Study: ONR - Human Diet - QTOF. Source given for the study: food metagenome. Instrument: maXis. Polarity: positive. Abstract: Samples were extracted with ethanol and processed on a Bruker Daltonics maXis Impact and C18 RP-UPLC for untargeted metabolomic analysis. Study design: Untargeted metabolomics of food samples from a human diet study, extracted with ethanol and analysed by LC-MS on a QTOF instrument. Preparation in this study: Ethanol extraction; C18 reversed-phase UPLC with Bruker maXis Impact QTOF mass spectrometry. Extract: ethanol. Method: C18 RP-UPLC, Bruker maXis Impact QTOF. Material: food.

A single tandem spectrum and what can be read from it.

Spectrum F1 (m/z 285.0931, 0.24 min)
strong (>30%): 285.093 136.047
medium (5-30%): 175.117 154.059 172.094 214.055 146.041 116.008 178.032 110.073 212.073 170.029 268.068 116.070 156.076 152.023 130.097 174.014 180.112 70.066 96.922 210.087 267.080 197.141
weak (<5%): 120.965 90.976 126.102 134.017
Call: Small ions: 156.076 C6H10N3O2+, 70.066 C4H8N+. No confident formula. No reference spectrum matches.
